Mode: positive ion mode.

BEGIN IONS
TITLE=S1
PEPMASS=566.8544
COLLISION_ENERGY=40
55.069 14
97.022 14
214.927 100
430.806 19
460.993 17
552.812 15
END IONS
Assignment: Reads as inorganic or metal-containing ion. (p = 0.65). RT = 1048 s

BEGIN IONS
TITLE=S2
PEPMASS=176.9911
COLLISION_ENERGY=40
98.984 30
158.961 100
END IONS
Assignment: Reads as inorganic or metal-containing ion. (p = 0.80) The spectrum may be mixed. RT = 1048 s

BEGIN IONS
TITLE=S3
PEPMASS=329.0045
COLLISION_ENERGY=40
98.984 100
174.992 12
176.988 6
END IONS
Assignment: Tentative composition C9H19Cl3O4P+. The selected precursor is its M+2 isotope peak. (p = 0.76). RT = 1047 s

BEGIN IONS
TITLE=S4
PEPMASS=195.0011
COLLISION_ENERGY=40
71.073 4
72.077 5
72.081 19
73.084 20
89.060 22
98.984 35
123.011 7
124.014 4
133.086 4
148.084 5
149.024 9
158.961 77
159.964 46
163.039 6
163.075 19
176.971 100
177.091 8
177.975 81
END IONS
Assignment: Composition CH10NO6P2+; not identified further. The selected precursor is its M+1 isotope peak. The spectrum may be mixed. RT = 1047 s

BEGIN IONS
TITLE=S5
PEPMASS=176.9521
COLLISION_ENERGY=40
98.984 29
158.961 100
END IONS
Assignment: Reads as inorganic or metal-containing ion. (p = 0.80) The spectrum may be mixed. RT = 1048 s

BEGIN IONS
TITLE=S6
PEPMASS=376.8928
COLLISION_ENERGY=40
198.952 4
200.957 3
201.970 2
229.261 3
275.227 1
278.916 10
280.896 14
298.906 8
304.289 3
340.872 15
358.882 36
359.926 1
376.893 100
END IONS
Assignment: Reads as inorganic or metal-containing ion. (p = 0.80). RT = 1047 s

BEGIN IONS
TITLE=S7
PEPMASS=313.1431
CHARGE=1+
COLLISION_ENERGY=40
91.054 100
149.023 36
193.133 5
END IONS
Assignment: [M+H]+ of C19H20O4; probably Benzyl butyl phthalate, CCCCOC(=O)c1ccccc1C(=O)OCc1ccccc1 or a near isomer. Likely class: Benzene and substituted derivatives. (p = 0.86). RT = 1047 s.
Chance of each structure for C19H20O4 [M+H]+: Benzyl butyl phthalate, CCCCOC(=O)c1ccccc1C(=O)OCc1ccccc1 (86%); other (14%)
Fragment ions: m/z 149.023 C8H5O3+; m/z 91.054 C7H7+

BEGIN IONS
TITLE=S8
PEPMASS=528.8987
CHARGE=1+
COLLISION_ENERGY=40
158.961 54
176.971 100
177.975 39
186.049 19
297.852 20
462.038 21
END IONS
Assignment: Reads as inorganic or metal-containing ion. (p = 0.80). RT = 1047 s

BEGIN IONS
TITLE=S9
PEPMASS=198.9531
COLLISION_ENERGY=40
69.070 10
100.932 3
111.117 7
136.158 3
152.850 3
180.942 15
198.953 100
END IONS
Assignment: [M+Na]+ of CH6O6P2, probably Medronic acid, O=P(O)(O)CP(=O)(O)O. RT = 1049 s

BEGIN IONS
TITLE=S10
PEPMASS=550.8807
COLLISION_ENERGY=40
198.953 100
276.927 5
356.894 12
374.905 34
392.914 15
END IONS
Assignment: Reads as inorganic or metal-containing ion. (p = 0.80). RT = 1047 s

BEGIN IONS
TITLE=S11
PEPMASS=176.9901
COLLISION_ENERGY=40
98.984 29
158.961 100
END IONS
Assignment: Reads as inorganic or metal-containing ion. (p = 0.80) The spectrum may be mixed. RT = 1047 s

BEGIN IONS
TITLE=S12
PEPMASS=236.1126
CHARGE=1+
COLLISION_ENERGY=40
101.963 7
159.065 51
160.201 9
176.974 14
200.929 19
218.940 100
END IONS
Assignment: Composition C9H18NO6+; not identified further. Much of the strong signal is not assigned to this ion. The spectrum may be mixed. RT = 1048 s

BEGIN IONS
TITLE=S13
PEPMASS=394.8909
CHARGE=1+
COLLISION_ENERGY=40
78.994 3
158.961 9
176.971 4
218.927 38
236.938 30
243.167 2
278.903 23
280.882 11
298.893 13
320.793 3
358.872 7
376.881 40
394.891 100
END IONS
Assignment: Reads as inorganic or metal-containing ion. (p = 0.80). RT = 1047 s

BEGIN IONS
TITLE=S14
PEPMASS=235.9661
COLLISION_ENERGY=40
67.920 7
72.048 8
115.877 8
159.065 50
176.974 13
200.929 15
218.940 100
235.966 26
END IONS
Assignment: Reads as inorganic or metal-containing ion. (p = 0.80). RT = 1046 s

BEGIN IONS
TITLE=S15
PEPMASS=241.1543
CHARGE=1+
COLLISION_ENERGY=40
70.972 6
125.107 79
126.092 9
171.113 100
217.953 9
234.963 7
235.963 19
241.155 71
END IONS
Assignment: Tentative composition C12H21N2O3+. (p = 0.64). RT = 1046 s.
Fragment ions: m/z 241.155 C12H21N2O3+ (precursor); m/z 171.113 C8H15N2O2+ (C4H6O lost); m/z 126.092 C7H12NO+; m/z 125.107 C7H13N2+

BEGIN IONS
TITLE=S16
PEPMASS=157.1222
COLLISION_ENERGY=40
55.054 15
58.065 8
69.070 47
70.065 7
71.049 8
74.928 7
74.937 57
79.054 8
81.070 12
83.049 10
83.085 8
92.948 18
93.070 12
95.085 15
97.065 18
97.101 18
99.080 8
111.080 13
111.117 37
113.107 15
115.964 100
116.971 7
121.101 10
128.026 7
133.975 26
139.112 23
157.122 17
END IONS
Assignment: Likely formula C9H16O2 ([M+H]+, ion C9H17O2+). (p = 0.96). RT = 1048 s.
Chance of each structure for C9H16O2 [M+H]+: Delta-nonalactone, CCCCC1CCCC(=O)O1 (7%); Hept-trans-2-en-1-yl acetate, CCCCC=CCOC(C)=O (7%); hex-2-en-1-yl propanoate, CCCC=CCOC(=O)CC (4%); Allyl hexanoate, C=CCOC(=O)CCCCC (3%); other (79%)
Fragment ions: m/z 157.122 C9H17O2+ (precursor); m/z 139.112 C9H15O+ (H2O lost); m/z 121.101 C9H13+ (2 H2O lost); m/z 111.117 C8H15+ (CH2O2 lost); m/z 111.080 C7H11O+ (C2H6O lost); m/z 99.080 C6H11O+ (C3H6O lost); m/z 97.101 C7H13+ (C2H4O2 lost); m/z 97.065 C6H9O+ (C3H8O lost); m/z 95.085 C7H11+ (C2H6O2 lost); m/z 93.070 C7H9+ (C2H8O2 lost); m/z 83.085 C6H11+ (C3H6O2 lost); m/z 83.049 C5H7O+ (C4H10O lost); m/z 81.070 C6H9+ (C3H8O2 lost); m/z 79.054 C6H7+ (C3H10O2 lost); m/z 71.049 C4H7O+ (C5H10O lost); m/z 69.070 C5H9+ (C4H8O2 lost); m/z 55.054 C4H7+

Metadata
Mass spectrometer: Thermo Q Exactive HF-X Orbitrap
Method: data-dependent MS/MS, positive mode
Run type: pooled QC
This injection: chromatography: HILIC; SeQuant ZIC- pHILIC (150 x 2.1mm,5um); material: Brain
Title: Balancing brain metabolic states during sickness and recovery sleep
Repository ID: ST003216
